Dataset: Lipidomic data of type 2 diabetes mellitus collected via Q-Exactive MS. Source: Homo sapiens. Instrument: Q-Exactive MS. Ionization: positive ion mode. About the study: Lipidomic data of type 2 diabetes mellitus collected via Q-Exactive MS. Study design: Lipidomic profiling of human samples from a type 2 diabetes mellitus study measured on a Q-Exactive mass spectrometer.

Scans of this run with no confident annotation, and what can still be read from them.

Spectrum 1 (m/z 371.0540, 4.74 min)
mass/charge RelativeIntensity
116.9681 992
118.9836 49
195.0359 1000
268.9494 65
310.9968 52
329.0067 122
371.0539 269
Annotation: Likely metal adduct ion.

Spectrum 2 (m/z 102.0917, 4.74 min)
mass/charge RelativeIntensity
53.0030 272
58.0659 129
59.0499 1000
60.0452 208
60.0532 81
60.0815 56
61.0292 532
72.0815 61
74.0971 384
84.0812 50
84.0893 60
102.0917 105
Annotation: Ion formula probably C5H12NO+.
Annotated peaks: 58.0659 C3H8N+ (C2H4O lost); 59.0499 C3H7O+ (C2H5N lost); 60.0452 C2H6NO+ (C3H6 lost); 60.0815 C3H10N+ (C2H2O lost); 72.0815 C4H10N+ (CH2O lost); 74.0971 C4H12N+ (CO lost); 84.0812 C5H10N+ (H2O lost); 102.0917 C5H12NO+ precursor

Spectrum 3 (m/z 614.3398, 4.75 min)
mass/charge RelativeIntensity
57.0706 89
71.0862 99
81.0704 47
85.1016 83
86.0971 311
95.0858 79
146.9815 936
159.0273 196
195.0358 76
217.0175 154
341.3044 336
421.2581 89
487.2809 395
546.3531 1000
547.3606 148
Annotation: Fragments with one fitting formula: 95.0858 C7H11+, 86.0971 C5H12N+, 85.1016 C6H13+, 71.0862 C5H11+, 57.0706 C4H9+. Often a marker: 86.0971 (leucine or isoleucine immonium); isomers are possible. No confident formula. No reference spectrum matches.

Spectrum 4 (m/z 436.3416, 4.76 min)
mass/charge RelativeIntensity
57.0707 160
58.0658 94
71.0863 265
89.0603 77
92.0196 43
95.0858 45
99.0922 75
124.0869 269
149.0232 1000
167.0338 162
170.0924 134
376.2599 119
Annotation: Ion formula probably C26H46NO4+. Class: Benzene and substituted derivatives.
Annotated peaks: 57.0707 C4H9+; 71.0863 C5H11+; 95.0858 C7H11+; 149.0232 C8H5O3+; 167.0338 C8H7O4+
Structure candidates for C26H42O4 [M+NH4]+, most likely first: Diisononyl phthalate, CC(C)CCCCCCOC(=O)c1ccccc1C(=O)OCCCCCCC(C)C: 0.36; Dinonyl phthalate, CCCCCCCCCOC(=O)c1ccccc1C(=O)OCCCCCCCCC: 0.05; Octyl decyl phthalate, CCCCCCCCCCOC(=O)c1ccccc1C(=O)OCCCCCCCC: 0.03; none of these: 0.56

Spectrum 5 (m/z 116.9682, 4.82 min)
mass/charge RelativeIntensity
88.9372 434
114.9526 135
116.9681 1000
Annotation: Likely inorganic or metal-containing ion.

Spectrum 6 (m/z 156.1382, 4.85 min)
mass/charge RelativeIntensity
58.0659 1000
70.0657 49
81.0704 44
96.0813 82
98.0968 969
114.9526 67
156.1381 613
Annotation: [M+H]+ of C9H17NO; best candidate, uncertain: Triacetonamine, CC1(C)CC(=O)CC(C)(C)N1.
Annotated peaks: 58.0659 C3H8N+ (C6H10O lost); 70.0657 C4H8N+ (C5H10O lost); 81.0704 C6H9+ (C3H9NO lost); 96.0813 C6H10N+ (C3H8O lost); 98.0968 C6H12N+ (C3H6O lost); 156.1381 C9H18NO+ precursor
Structure candidates for C9H17NO [M+H]+, most likely first: Triacetonamine, CC1(C)CC(=O)CC(C)(C)N1: 0.66; none of these: 0.34

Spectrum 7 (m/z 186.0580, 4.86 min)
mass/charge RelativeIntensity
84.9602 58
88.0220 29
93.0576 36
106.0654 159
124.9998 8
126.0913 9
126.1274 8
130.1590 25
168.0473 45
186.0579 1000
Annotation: Ion formula probably C8H12NO2S+.
Annotated peaks: 88.0220 C3H6NS+ (C5H6O2 lost); 93.0576 C6H7N+•; 106.0654 C7H8N+ (CH4O2S lost); 126.0913 C7H12NO+ (COS lost); 168.0473 C8H10NOS+ (H2O lost); 186.0579 C8H12NO2S+ precursor

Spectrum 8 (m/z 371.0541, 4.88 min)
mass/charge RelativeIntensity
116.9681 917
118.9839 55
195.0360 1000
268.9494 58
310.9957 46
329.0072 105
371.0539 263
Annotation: Likely metal adduct ion.

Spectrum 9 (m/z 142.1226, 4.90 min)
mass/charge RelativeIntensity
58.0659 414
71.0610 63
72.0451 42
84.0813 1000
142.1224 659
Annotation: C8H16NO+; most likely C8H15NO as [M+H]+. No structure assigned.
Annotated peaks: 58.0659 C3H8N+ (C5H8O lost); 72.0451 C3H6NO+ (C5H10 lost); 84.0813 C5H10N+ (C3H6O lost); 142.1224 C8H16NO+ precursor

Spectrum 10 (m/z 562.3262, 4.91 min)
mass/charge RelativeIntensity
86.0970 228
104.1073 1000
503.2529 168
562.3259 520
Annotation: Tentatively the lipid LPC 18:0 (C26H54NO7P, [M+K]+).
Annotated peaks: 86.0970 C5H12N+; 104.1073 C5H14NO+; 562.3259 C26H54KNO7P+ precursor

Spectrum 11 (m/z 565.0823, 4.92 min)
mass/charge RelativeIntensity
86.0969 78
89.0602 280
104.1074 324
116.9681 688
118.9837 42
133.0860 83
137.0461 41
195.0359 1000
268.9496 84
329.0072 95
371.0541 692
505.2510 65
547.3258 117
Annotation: Fragments with one fitting formula: 133.0860 C6H13O3+, 104.1074 C5H14NO+, 89.0602 C4H9O2+, 86.0969 C5H12N+. Often a marker: 104.1074 (choline), 89.0602 (polyethylene glycol unit); isomers are possible. No confident formula. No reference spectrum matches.

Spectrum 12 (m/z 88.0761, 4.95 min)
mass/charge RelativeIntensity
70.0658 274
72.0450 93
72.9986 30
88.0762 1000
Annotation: Ion formula C4H10NO+; adduct and structure open.
Annotated peaks: 70.0658 C4H8N+ (H2O lost); 72.0450 C3H6NO+ (CH4 lost); 88.0762 C4H10NO+ precursor
Structure candidates, most likely first: Diethanolamine, OCCNCCO as [M+H-H2O]+: 0.28; 1,2-dimethylaziridin-2-ol, CN1CC1(C)O as [M+H]+: 0.05; 2-(1-Aziridinyl)ethanol, OCCN1CC1 as [M+H]+: 0.04; none of these: 0.63

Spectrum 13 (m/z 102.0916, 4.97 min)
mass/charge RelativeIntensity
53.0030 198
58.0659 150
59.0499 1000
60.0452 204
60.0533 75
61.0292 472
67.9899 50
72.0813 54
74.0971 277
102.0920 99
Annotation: Ion formula probably C5H12NO+.
Annotated peaks: 58.0659 C3H8N+ (C2H4O lost); 59.0499 C3H7O+ (C2H5N lost); 60.0452 C2H6NO+ (C3H6 lost); 72.0813 C4H10N+ (CH2O lost); 74.0971 C4H12N+ (CO lost); 102.0920 C5H12NO+ precursor

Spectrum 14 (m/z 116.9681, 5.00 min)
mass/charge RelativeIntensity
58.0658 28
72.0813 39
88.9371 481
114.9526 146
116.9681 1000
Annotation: Likely inorganic or metal-containing ion.

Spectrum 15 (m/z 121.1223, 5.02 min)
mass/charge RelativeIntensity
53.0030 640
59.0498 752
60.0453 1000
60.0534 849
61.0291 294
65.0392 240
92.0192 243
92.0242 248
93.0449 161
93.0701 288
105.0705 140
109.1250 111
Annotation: No confident formula. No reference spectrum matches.

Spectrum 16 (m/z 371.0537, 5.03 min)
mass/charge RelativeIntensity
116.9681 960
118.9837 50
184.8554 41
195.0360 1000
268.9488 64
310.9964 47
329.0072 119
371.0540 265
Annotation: Likely metal adduct ion.

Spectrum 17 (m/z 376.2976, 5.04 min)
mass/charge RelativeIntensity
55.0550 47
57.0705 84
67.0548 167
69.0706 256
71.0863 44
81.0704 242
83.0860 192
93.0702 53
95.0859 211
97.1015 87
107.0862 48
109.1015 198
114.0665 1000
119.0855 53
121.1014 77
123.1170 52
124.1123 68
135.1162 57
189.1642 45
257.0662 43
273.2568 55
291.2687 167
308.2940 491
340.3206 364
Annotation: Ion formula probably C22H43KNO+. This ion alone may not settle the call.

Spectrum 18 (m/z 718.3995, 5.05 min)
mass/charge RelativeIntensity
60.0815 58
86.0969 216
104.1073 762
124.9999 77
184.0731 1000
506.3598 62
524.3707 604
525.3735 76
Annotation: Fragments with one fitting formula: 104.1073 C5H14NO+, 86.0969 C5H12N+. Often a marker: 104.1073 (choline); isomers are possible. No confident formula. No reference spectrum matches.

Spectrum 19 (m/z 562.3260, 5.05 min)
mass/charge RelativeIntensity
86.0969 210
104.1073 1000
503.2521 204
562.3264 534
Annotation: Tentatively the lipid LPC 18:0 (C26H54NO7P, [M+K]+).
Annotated peaks: 86.0969 C5H12N+; 104.1073 C5H14NO+; 562.3264 C26H54KNO7P+ precursor
